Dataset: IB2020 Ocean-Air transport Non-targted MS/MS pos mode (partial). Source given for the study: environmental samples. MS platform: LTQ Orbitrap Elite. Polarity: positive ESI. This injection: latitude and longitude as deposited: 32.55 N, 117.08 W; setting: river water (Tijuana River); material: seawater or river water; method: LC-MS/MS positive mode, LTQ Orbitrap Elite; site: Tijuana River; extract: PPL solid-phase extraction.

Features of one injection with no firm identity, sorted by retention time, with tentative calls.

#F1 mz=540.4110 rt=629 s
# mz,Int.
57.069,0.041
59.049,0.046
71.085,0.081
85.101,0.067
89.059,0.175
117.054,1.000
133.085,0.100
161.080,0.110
[M+NH4]+ of C27H54O9; probably CCCCCCCCCCCCOCCOCCOCCOCCOCCOCCOCC(=O)OC or a near isomer. Likely class: Carboxylic acids and derivatives. Confidence 0.75.
Chance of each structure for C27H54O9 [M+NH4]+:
CCCCCCCCCCCCOCCOCCOCCOCCOCCOCCOCC(=O)OC: 0.75
other: 0.25
Peak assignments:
m/z 57.069 C4H9+
m/z 59.049 C3H7O+
m/z 71.085 C5H11+
m/z 85.101 C6H13+
m/z 89.059 C4H9O2+
m/z 117.054 C5H9O3+
m/z 133.085 C6H13O3+
m/z 161.080 C7H13O4+

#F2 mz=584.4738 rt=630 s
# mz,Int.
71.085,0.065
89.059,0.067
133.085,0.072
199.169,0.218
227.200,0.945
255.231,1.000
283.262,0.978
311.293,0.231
Ion formula probably C30H66NO9+. Confidence 0.58.
Chance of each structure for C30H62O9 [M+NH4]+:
CCCCCCCCCCCCOCC(C)OCC(C)OCCOCCOCCOCCOCCOCCO: 0.30
CCCCCCCCCCCCCCOCCOCCOCCOCCOCCOCCOCCOCCO: 0.12
other: 0.58
Peak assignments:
m/z 71.085 C5H11+
m/z 89.059 C4H9O2+
m/z 133.085 C6H13O3+
m/z 199.169 C12H23O2+
m/z 227.200 C14H27O2+
m/z 255.231 C16H31O2+
m/z 283.262 C18H35O2+
m/z 311.293 C20H39O2+

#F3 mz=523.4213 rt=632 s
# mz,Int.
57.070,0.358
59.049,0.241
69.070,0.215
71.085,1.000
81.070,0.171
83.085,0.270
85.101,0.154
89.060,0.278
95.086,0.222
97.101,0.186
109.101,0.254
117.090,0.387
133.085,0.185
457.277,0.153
Ion formula probably C28H59O8+. Confidence 0.73.
Peak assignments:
m/z 57.070 C4H9+
m/z 59.049 C3H7O+
m/z 69.070 C5H9+
m/z 71.085 C5H11+
m/z 81.070 C6H9+
m/z 83.085 C6H11+
m/z 85.101 C6H13+
m/z 95.086 C7H11+
m/z 97.101 C7H13+
m/z 109.101 C8H13+
m/z 117.090 C6H13O2+

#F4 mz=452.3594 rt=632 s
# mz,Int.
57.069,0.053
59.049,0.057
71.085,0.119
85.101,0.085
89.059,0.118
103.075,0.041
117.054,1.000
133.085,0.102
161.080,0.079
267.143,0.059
[M+NH4]+ of C23H46O7; a weak lead is CCCCCCCCCCCCOCCOCCOCCOCCOCC(=O)OC or something close to it. Likely class: Carboxylic acids and derivatives. Confidence 0.61.
Chance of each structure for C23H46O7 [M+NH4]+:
CCCCCCCCCCCCOCCOCCOCCOCCOCC(=O)OC: 0.61
CCCCCCCCCCCCOCCOCCOCCOCCOCCC(=O)O: 0.04
other: 0.35
Peak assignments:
m/z 57.069 C4H9+
m/z 59.049 C3H7O+
m/z 71.085 C5H11+
m/z 85.101 C6H13+
m/z 89.059 C4H9O2+
m/z 103.075 C5H11O2+
m/z 117.054 C5H9O3+
m/z 133.085 C6H13O3+
m/z 161.080 C7H13O4+
m/z 267.143 C11H23O7+

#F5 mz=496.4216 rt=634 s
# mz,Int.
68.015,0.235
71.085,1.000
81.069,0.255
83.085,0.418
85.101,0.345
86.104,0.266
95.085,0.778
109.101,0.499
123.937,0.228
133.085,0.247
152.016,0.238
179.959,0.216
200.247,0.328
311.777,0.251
Likely formula C26H54O7 ([M+NH4]+, ion C26H58NO7+). This scan alone may not settle the call. Confidence 0.84.
Chance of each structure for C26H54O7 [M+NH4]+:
3,6,9,12,15,18-Hexaoxadotriacontan-1-ol, CCCCCCCCCCCCCCOCCOCCOCCOCCOCCOCCO: 0.28
CCCCCCCCCCCCC(C)OCCOCCOCCOCCOCCOCCO (in silico): 0.05
other: 0.67
Peak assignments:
m/z 71.085 C5H11+
m/z 81.069 C6H9+
m/z 83.085 C6H11+
m/z 85.101 C6H13+
m/z 95.085 C7H11+
m/z 109.101 C8H13+

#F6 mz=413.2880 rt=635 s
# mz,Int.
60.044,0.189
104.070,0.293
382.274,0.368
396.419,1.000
Ion formula C21H42NaO6+; adduct and structure open. This ion alone may not settle the call.

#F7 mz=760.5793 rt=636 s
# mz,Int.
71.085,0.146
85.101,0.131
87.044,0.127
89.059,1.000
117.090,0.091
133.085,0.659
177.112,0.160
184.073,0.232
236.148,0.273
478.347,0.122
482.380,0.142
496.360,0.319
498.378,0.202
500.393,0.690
Ion formula probably C38H82NO13+. Confidence 0.75.
Peak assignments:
m/z 71.085 C5H11+
m/z 85.101 C6H13+
m/z 87.044 C4H7O2+
m/z 89.059 C4H9O2+
m/z 117.090 C6H13O2+
m/z 133.085 C6H13O3+
m/z 177.112 C8H17O4+
m/z 184.073 C9H12O4+•
m/z 236.148 C10H22NO5+

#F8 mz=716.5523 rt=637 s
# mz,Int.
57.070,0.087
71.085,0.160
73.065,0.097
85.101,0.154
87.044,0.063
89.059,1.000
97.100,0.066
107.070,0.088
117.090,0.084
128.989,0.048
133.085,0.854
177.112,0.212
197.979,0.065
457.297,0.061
[M+NH4]+ of C36H74O12; a weak lead is CCCCCCCCCCCCCCOCCOCCOCCOCCOCCOCCOCCOCCOCCOCCOCCO or something close to it. Likely class: Organooxygen compounds. Confidence 0.65.
Chance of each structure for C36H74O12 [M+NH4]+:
CCCCCCCCCCCCCCOCCOCCOCCOCCOCCOCCOCCOCCOCCOCCOCCO: 0.65
other: 0.35
Peak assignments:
m/z 57.070 C4H9+
m/z 71.085 C5H11+
m/z 73.065 C4H9O+
m/z 85.101 C6H13+
m/z 87.044 C4H7O2+
m/z 89.059 C4H9O2+
m/z 97.100 C7H13+
m/z 107.070 C4H11O3+
m/z 117.090 C6H13O2+
m/z 133.085 C6H13O3+
m/z 177.112 C8H17O4+

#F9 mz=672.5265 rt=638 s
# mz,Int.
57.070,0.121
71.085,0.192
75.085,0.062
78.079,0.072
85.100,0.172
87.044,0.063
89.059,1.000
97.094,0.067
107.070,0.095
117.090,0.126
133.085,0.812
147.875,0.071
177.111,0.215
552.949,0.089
[M+NH4]+ of C34H70O11; a weak lead is CCCCCCCCCCCCCCOCCOCCOCCOCCOCCOCCOCCOCCOCCOCCO or something close to it. Likely class: Organooxygen compounds. Confidence 0.53.
Chance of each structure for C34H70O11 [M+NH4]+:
CCCCCCCCCCCCCCOCCOCCOCCOCCOCCOCCOCCOCCOCCOCCO: 0.43
other: 0.57
Peak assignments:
m/z 57.070 C4H9+
m/z 71.085 C5H11+
m/z 85.100 C6H13+
m/z 87.044 C4H7O2+
m/z 89.059 C4H9O2+
m/z 107.070 C4H11O3+
m/z 117.090 C6H13O2+
m/z 133.085 C6H13O3+
m/z 177.111 C8H17O4+

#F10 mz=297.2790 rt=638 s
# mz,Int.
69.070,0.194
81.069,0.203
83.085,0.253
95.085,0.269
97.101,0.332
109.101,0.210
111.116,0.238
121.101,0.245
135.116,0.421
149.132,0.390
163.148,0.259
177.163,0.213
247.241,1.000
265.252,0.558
Likely formula C19H36O2 ([M+H]+, ion C19H37O2+). Likely class: Fatty Acyls. Confidence 0.84.
Peak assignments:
m/z 69.070 C5H9+
m/z 81.069 C6H9+
m/z 83.085 C6H11+
m/z 95.085 C7H11+
m/z 97.101 C7H13+
m/z 109.101 C8H13+
m/z 111.116 C8H15+
m/z 121.101 C9H13+
m/z 135.116 C10H15+
m/z 149.132 C11H17+
m/z 163.148 C12H19+
m/z 247.241 C18H31+ (CH6O2 lost)
m/z 265.252 C18H33O+ (CH4O lost)

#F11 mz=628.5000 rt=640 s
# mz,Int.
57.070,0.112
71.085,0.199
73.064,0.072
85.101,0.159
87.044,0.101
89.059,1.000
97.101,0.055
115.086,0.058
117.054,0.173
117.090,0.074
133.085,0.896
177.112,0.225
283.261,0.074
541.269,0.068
Likely formula C32H66O10 ([M+NH4]+, ion C32H70NO10+). Likely class: Organooxygen compounds. Confidence 0.94.
Chance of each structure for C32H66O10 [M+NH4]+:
CCCCCCCCCCCCCCOCCOCCOCCOCCOCCOCCOCCOCCOCCO: 0.30
other: 0.70
Peak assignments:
m/z 57.070 C4H9+
m/z 71.085 C5H11+
m/z 73.064 C4H9O+
m/z 85.101 C6H13+
m/z 87.044 C4H7O2+
m/z 89.059 C4H9O2+
m/z 97.101 C7H13+
m/z 117.054 C5H9O3+
m/z 117.090 C6H13O2+
m/z 133.085 C6H13O3+
m/z 177.112 C8H17O4+
m/z 283.261 C18H35O2+

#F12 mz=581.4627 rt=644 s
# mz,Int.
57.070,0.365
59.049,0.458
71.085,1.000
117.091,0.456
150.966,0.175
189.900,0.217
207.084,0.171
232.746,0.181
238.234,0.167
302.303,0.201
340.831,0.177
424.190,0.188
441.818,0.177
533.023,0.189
Ion formula probably C31H65O9+. This scan alone may not settle the call.

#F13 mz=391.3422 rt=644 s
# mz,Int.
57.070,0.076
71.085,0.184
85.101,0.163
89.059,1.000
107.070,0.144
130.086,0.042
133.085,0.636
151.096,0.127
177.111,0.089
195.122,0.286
[M+H]+ of C22H46O5; a weak lead is 2-[2-[2-(2-tetradecoxyethoxy)ethoxy]ethoxy]ethanol, CCCCCCCCCCCCCCOCCOCCOCCOCCO or something close to it. Confidence 0.65.
Chance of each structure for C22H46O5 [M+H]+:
2-[2-[2-(2-tetradecoxyethoxy)ethoxy]ethoxy]ethanol, CCCCCCCCCCCCCCOCCOCCOCCOCCO: 0.65
other: 0.35
Peak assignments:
m/z 57.070 C4H9+
m/z 71.085 C5H11+
m/z 85.101 C6H13+
m/z 107.070 C4H11O3+
m/z 151.096 C6H15O4+
m/z 195.122 C8H19O5+

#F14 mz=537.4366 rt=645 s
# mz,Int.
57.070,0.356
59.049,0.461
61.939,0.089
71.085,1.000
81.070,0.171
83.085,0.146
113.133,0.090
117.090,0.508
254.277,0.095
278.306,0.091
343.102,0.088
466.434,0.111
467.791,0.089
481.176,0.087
Likely formula C29H60O8 ([M+H]+, ion C29H61O8+). Confidence 0.86.
Chance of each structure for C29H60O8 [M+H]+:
CCCCCCCCOCC(C)OCC(C)OCC(C)OCC(C)OCC(C)OCC(C)OCC(C)O (in silico): 0.16
other: 0.84
Peak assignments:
m/z 57.070 C4H9+
m/z 59.049 C3H7O+
m/z 71.085 C5H11+
m/z 81.070 C6H9+
m/z 83.085 C6H11+
m/z 113.133 C8H17+
m/z 117.090 C6H13O2+

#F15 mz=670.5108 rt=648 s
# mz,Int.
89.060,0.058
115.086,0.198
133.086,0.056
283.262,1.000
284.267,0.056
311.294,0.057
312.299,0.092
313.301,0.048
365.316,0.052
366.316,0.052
[M+NH4]+ of C34H68O11; a weak lead is CCCCCCCCCCCCCCCC(=O)OCCOCCOCCOCCOCCOCCOCCOCCOCCO or something close to it. This scan alone may not settle the call. Confidence 0.51.
Chance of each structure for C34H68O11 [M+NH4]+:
CCCCCCCCCCCCCCCC(=O)OCCOCCOCCOCCOCCOCCOCCOCCOCCO: 0.37
CCCCCCCCCCCCOCCOCCOCCOCCOCCOCCOCCOCCOCCOC(=O)CCC: 0.10
other: 0.53
Peak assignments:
m/z 89.060 C4H9O2+
m/z 133.086 C6H13O3+
m/z 283.262 C18H35O2+
m/z 311.294 C20H39O2+

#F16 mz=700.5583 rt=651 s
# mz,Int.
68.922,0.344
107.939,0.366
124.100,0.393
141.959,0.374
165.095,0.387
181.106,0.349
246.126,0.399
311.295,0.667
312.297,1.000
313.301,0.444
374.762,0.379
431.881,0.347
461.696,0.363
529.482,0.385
Ion formula C36H78NO11+; adduct and structure open. This scan alone may not settle the call.

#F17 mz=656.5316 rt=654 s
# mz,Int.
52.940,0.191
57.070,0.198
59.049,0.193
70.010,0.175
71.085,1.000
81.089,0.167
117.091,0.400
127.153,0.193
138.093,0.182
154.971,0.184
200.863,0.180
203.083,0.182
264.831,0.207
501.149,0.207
Ion formula probably C34H74NO10+. Much of the strong signal is not assigned to this ion.

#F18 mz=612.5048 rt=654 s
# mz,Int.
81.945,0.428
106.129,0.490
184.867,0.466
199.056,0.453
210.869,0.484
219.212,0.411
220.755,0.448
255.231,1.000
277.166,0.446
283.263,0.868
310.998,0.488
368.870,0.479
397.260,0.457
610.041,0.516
Ion formula C32H70NO9+; adduct and structure open. This scan alone may not settle the call.

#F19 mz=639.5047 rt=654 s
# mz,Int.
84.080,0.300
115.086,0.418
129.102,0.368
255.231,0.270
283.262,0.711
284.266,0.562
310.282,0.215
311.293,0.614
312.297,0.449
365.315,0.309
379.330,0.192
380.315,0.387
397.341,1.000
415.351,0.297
Fragments with one fitting formula: 129.102 C6H13N2O+, 115.086 C5H11N2O+, 84.080 C5H10N+. Often a marker: 84.080 (lysine or pipecolate immonium); isomers are possible.

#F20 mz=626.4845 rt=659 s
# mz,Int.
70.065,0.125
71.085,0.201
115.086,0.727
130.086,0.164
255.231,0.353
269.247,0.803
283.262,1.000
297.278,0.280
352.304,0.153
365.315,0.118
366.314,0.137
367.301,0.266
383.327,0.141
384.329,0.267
Likely formula C32H64O10 ([M+NH4]+, ion C32H68NO10+). This scan alone may not settle the call. Confidence 0.81.
Peak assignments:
m/z 71.085 C5H11+
m/z 255.231 C16H31O2+
m/z 269.247 C17H33O2+
m/z 283.262 C18H35O2+
m/z 297.278 C19H37O2+

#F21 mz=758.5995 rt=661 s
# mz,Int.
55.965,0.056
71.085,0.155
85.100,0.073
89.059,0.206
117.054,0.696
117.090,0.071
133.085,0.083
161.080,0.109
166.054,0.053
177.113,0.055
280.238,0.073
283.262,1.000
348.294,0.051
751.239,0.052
Ion formula probably C39H84NO12+. Confidence 0.66.
Peak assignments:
m/z 71.085 C5H11+
m/z 85.100 C6H13+
m/z 89.059 C4H9O2+
m/z 117.054 C5H9O3+
m/z 117.090 C6H13O2+
m/z 133.085 C6H13O3+
m/z 161.080 C7H13O4+
m/z 283.262 C18H35O2+

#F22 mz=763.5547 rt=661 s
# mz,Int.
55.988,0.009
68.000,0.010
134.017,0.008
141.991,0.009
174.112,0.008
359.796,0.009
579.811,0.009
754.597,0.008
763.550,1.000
Ion formula probably C39H80NaO12+. This ion alone may not settle the call.

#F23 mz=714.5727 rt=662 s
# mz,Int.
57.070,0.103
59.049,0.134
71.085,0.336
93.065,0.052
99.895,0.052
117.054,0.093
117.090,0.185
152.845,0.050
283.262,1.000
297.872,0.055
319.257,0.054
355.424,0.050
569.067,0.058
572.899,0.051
Ion formula probably C37H80NO11+. Likely class: Organooxygen compounds. This scan alone may not settle the call. Confidence 0.73.
Peak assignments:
m/z 57.070 C4H9+
m/z 59.049 C3H7O+
m/z 71.085 C5H11+
m/z 117.054 C5H9O3+
m/z 117.090 C6H13O2+
m/z 283.262 C18H35O2+

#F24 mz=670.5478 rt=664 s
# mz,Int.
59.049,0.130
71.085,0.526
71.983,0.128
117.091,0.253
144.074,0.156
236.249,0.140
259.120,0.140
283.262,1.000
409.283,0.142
Likely formula C35H72O10 ([M+NH4]+, ion C35H76NO10+). This scan alone may not settle the call. Confidence 0.88.
Chance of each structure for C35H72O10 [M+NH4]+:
CCCCCCCCCCCCOCC(C)OCC(C)OCC(C)OCC(C)OCC(C)OCCOCCOCCOCCO: 0.39
other: 0.61
Peak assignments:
m/z 59.049 C3H7O+
m/z 71.085 C5H11+
m/z 117.091 C6H13O2+
m/z 283.262 C18H35O2+

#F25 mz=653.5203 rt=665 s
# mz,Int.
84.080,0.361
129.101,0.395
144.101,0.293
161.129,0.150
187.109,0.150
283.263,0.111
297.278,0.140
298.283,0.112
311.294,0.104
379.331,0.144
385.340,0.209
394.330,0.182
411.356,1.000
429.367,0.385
Fragments with one fitting formula: 144.101 C7H14NO2+, 129.101 C6H13N2O+, 84.080 C5H10N+. Often a marker: 84.080 (lysine or pipecolate immonium); isomers are possible.

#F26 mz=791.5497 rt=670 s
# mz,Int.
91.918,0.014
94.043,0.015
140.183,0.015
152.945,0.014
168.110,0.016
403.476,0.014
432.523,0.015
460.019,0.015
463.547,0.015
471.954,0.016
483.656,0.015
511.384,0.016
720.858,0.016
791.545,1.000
Ion formula C40H80NaO13+; adduct and structure open. This ion alone may not settle the call.

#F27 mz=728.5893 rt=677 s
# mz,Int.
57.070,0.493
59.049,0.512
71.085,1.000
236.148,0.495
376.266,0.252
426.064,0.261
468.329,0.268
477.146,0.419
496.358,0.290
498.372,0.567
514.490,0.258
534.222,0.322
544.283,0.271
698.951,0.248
Ion formula C38H82NO11+; adduct and structure open. This scan alone may not settle the call.

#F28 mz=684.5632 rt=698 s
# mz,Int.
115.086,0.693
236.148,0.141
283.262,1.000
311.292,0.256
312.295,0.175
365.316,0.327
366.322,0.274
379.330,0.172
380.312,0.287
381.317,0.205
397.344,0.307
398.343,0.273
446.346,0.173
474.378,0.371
Ion formula C36H78NO10+; adduct and structure open. This scan alone may not settle the call.

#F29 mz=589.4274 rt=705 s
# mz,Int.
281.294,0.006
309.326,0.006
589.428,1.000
Ion formula probably C30H62NaO9+. This ion alone may not settle the call.
